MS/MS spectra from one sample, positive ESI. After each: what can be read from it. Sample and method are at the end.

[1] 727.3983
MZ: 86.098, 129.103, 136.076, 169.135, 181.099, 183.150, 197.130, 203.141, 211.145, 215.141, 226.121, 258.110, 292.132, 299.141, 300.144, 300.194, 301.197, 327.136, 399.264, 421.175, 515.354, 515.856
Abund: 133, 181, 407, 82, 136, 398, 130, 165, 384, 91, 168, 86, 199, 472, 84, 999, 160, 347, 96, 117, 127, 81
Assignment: Small ions: 86.098 C5H12N+. Observed at 3.7 min.

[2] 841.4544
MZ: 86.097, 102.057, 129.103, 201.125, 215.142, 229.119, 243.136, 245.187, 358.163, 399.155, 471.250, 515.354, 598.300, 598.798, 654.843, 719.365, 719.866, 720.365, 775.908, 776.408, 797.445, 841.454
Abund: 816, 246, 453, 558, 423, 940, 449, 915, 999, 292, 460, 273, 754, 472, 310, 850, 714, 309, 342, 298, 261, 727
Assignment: Small ions: 102.057 C4H8NO2+, 86.097 C5H12N+. Possible markers: 86.097 (leucine or isoleucine immonium). Observed at 3.8 min.

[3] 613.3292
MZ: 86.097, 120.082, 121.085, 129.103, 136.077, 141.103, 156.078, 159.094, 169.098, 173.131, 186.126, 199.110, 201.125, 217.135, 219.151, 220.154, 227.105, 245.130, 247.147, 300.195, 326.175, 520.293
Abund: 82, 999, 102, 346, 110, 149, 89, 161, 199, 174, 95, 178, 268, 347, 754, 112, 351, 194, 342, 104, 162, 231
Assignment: Small ions: 86.097 C5H12N+. Observed at 3.8 min.

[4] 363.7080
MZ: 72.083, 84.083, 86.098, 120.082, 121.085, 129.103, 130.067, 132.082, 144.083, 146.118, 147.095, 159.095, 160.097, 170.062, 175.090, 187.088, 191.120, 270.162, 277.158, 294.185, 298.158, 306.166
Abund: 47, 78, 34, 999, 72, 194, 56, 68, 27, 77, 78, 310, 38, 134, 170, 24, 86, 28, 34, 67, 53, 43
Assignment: Small ions: 132.082 C9H10N+. Observed at 3.8 min.

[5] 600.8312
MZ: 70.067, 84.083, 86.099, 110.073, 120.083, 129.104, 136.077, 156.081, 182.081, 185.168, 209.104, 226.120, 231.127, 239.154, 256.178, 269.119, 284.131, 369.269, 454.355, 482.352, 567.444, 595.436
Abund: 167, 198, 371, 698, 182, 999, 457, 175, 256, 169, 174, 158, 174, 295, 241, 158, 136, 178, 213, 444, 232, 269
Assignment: No annotation. Observed at 3.8 min.

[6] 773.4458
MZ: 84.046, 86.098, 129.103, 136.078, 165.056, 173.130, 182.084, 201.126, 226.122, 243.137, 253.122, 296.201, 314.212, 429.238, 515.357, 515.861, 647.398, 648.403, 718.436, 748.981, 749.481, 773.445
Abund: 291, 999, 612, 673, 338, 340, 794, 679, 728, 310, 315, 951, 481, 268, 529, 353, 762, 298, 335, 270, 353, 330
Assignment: Small ions: 86.098 C5H12N+, 84.046 C4H6NO+. Possible markers: 86.098 (leucine or isoleucine immonium), 84.046 (glutamate or glutamine fragment). Observed at 3.9 min.

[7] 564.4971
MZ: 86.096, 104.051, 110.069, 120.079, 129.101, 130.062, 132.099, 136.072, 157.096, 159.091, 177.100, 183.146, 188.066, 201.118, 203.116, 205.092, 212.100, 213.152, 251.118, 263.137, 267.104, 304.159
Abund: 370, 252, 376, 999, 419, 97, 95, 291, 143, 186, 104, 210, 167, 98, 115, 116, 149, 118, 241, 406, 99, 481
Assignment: Small ions: 104.051 C7H6N+, 86.096 C5H12N+. Possible markers: 86.096 (leucine or isoleucine immonium). Observed at 4.0 min.

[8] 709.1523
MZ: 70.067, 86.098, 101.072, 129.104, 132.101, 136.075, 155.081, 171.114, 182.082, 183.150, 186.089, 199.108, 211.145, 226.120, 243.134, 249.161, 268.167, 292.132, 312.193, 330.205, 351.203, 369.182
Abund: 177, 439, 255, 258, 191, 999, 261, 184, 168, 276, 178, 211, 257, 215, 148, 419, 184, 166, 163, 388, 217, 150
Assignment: Small ions: 101.072 C4H9N2O+, 86.098 C5H12N+, 70.067 C4H8N+. Possible markers: 86.098 (leucine or isoleucine immonium), 70.067 (proline immonium). Observed at 4.2 min.

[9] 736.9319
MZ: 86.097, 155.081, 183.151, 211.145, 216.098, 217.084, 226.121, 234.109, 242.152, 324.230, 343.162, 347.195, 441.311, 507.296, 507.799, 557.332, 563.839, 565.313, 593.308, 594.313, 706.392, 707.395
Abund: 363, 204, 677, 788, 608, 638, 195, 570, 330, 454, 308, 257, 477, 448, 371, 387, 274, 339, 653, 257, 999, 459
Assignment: Small ions: 86.097 C5H12N+. Possible markers: 86.097 (leucine or isoleucine immonium). Observed at 4.2 min.

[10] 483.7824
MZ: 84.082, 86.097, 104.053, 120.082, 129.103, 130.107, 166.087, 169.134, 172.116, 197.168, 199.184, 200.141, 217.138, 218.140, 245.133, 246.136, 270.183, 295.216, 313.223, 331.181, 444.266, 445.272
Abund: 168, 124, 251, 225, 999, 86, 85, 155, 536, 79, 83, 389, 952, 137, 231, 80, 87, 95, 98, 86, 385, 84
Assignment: Small ions: 86.097 C5H12N+, 84.082 C5H10N+. Possible markers: 84.082 (lysine or pipecolate immonium). Observed at 4.3 min.

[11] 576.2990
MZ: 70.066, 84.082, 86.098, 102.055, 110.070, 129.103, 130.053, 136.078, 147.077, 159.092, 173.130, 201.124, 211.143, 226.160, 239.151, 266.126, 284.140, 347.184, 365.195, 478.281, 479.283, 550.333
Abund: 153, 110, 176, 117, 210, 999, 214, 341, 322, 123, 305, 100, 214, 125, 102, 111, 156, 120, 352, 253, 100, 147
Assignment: Small ions: 147.077 C5H11N2O3+, 102.055 C4H8NO2+, 86.098 C5H12N+, 84.082 C5H10N+, 70.066 C4H8N+. Possible markers: 86.098 (leucine or isoleucine immonium), 70.066 (proline immonium). Observed at 4.3 min.

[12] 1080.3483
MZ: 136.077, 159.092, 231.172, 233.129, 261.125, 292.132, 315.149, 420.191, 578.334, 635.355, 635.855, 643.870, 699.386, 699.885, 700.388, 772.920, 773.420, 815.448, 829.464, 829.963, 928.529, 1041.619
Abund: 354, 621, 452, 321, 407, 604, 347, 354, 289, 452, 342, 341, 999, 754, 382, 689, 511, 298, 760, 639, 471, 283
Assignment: Not annotated. Observed at 4.5 min.

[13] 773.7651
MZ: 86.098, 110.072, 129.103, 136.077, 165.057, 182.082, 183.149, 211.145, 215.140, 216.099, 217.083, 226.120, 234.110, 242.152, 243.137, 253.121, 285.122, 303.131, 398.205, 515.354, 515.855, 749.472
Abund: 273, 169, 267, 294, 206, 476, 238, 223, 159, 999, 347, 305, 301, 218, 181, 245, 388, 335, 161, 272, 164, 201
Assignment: Small ions: 86.098 C5H12N+. Possible markers: 86.098 (leucine or isoleucine immonium). Observed at 4.5 min.

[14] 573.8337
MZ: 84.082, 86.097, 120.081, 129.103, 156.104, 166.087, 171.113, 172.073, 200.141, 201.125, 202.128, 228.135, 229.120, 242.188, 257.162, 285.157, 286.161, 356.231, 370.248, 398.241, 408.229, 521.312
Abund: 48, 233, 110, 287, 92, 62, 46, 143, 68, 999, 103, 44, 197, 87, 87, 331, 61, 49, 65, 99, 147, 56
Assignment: Small ions: 156.104 C8H14NO2+, 86.097 C5H12N+. Possible markers: 86.097 (leucine or isoleucine immonium). Observed at 4.6 min.

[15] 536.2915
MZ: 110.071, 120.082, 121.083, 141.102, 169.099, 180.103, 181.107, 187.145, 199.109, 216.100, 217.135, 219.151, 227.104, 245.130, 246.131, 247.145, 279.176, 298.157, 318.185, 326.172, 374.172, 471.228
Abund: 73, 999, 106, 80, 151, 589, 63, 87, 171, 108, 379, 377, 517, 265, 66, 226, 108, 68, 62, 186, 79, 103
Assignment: No annotation. Observed at 4.8 min.

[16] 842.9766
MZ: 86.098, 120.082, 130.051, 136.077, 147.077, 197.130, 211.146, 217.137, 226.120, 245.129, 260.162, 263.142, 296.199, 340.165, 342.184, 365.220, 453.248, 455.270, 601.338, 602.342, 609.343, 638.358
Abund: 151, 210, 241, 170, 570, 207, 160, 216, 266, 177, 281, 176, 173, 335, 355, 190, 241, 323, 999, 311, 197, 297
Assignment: Small ions: 130.051 C5H8NO3+, 86.098 C5H12N+. Possible markers: 86.098 (leucine or isoleucine immonium). Observed at 4.8 min.

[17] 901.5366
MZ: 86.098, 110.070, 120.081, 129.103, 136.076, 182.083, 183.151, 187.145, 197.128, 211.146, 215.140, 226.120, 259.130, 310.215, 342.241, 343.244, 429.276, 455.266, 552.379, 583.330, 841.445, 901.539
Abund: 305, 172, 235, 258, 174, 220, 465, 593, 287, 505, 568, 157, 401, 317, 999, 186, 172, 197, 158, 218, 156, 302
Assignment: Small ions: 86.098 C5H12N+. Possible markers: 86.098 (leucine or isoleucine immonium). Observed at 4.8 min.

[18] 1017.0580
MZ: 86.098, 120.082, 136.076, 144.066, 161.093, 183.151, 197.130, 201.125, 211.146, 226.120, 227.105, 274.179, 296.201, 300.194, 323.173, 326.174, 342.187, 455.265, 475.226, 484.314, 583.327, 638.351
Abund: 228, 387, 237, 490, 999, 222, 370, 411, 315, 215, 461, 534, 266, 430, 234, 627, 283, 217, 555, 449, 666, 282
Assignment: Small ions: 144.066 C6H10NO3+, 86.098 C5H12N+. Possible markers: 86.098 (leucine or isoleucine immonium). Observed at 4.8 min.

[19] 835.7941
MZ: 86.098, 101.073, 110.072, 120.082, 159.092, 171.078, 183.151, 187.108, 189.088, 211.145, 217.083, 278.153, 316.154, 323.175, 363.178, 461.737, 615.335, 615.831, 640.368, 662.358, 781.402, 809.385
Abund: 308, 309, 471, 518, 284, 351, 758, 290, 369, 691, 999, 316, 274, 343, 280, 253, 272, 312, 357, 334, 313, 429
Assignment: Small ions: 101.073 C4H9N2O+, 86.098 C5H12N+. Possible markers: 86.098 (leucine or isoleucine immonium). Observed at 4.9 min.

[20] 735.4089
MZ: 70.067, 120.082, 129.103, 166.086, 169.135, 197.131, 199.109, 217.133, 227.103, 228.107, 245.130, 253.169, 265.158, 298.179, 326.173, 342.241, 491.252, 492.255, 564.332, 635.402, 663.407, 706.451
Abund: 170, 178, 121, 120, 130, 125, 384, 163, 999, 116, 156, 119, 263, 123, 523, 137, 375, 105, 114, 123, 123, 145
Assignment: Small ions: 70.067 C4H8N+. Possible markers: 70.067 (proline immonium). Observed at 4.9 min.

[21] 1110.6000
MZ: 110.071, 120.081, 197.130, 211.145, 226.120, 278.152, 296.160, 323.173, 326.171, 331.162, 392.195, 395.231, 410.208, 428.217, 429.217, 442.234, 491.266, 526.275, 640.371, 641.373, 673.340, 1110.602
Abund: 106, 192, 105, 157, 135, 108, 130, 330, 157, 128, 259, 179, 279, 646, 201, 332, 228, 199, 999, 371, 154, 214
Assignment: No confident match or formula. Observed at 5.0 min.

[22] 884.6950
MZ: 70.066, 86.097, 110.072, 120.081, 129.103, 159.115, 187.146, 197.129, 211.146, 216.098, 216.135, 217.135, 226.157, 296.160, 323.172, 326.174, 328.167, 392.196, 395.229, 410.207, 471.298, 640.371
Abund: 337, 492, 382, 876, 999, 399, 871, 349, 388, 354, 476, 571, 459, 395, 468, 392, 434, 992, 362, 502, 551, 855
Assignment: Small ions: 86.097 C5H12N+, 70.066 C4H8N+. Possible markers: 86.097 (leucine or isoleucine immonium), 70.066 (proline immonium). Observed at 5.1 min.

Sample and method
Source: Mus musculus
MS platform: impact
Method: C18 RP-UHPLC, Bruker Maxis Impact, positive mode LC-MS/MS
Keywords: GNPS, Metabolomics, mus musculus
MassIVE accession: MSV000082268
